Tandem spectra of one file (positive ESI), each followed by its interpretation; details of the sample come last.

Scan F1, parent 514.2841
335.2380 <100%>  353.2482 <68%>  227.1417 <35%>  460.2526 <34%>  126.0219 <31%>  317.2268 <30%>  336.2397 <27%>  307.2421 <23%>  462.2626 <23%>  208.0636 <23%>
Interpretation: The ion is C26H44NO7S+. RT = 4.0 min

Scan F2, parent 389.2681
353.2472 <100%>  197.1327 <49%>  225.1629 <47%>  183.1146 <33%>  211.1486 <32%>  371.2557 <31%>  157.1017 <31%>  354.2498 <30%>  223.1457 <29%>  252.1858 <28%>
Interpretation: Neutral losses: 2 H2O to 353.2472. Tentative formulas, best first: C24H37O4+, score 0.93. If C24H37O4+: main product ions: 353.2472 C24H33O2+, 225.1629 C17H21+, 211.1486 C16H19+, 197.1327 C15H17+, 157.1017 C12H13+. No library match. RT = 4.0 min

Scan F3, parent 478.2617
337.2532 <100%>(C24H33O+)  462.2672 <97%>  227.1440 <88%>  208.0640 <71%>(C7H14NO4S+)  126.0220 <69%>(C2H8NO3S+)  199.1483 <66%>(C15H19+)  209.1328 <65%>(C16H17+)  213.1639 <49%>(C16H21+)  319.2416 <46%>(C24H31+)  227.1801 <46%>(C17H23+)
Interpretation: Tentatively CC(CCC(=O)NCCS(=O)(=O)O)C1CCC2C3C(O)CC4CC(=O)CCC4(C)C3CC(O)C12C or a related isomer (C26H43NO7S, [M+H-2H2O]+). RT = 4.2 min

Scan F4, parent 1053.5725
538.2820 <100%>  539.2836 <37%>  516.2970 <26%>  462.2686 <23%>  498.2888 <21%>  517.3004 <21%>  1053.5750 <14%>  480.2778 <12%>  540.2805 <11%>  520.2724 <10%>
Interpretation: The ion is C52H90N2NaO14S2+. Some main peaks are unassigned, so the spectrum may be mixed. RT = 4.2 min

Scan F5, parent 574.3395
502.2972 <100%>(C29H44NO4S+)  253.1946 <99%>(C19H25+)  255.2104 <90%>(C19H27+)  377.2824 <80%>(C27H37O+)  271.2050 <70%>(C19H27O+)  126.0214 <47%>(C2H8NO3S+)  395.2947 <44%>(C27H39O2+)  211.1469 <40%>  220.0620 <38%>  503.2996 <38%>
Interpretation: [M+H]+ of C29H51NO8S; probably CC(CCC(O)C(C)C(=O)NCCS(=O)(=O)O)C1CCC2C3C(O)CC4CC(O)CCC4(C)C3CC(O)C12C or a near isomer. RT = 4.3 min

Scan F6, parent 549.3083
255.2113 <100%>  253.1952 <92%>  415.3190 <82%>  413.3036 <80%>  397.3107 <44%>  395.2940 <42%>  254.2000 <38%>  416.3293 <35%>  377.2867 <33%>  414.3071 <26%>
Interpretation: C27H49O9S+; most likely C27H48O9S as [M+H]+. No structure assigned. RT = 4.4 min

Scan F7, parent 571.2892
489.3179 <100%>(C27H46NaO6+)  490.3209 <33%>  491.3330 <29%>(C27H48NaO6+)  471.3051 <28%>  473.3203 <11%>  472.3074 <8%>  377.2768 <7%>  502.2978 <6%>  492.3241 <5%>  520.3003 <5%>
Interpretation: C27H48NaO9S+; most likely C27H48O9S as [M+Na]+. No structure assigned. Class: Steroids and steroid derivatives. This scan alone may not settle the call. RT = 4.4 min.
Candidates for C27H48O9S [M+Na]+, with the chance of each: 5beta-scymnol sulfate, CC(CCC(O)C(CO)COS(=O)(=O)O)C1CCC2C3C(O)CC4CC(O)CCC4(C)C3CC(O)C12C, p=26% | not listed, p=74%

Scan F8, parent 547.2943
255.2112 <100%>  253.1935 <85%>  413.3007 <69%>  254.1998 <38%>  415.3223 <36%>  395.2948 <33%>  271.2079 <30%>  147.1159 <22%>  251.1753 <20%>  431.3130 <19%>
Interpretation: C27H47O9S+; most likely C27H46O9S as [M+H]+. No structure assigned. RT = 4.4 min

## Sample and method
Source given for the study: Chordata
Acquired on: maXis
Health: no disease reported
Extract: methanol (100%)
Material: feces (bile acid extract)
Animal group: birds
Method: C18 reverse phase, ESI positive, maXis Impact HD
Study: TEST Bile Acids
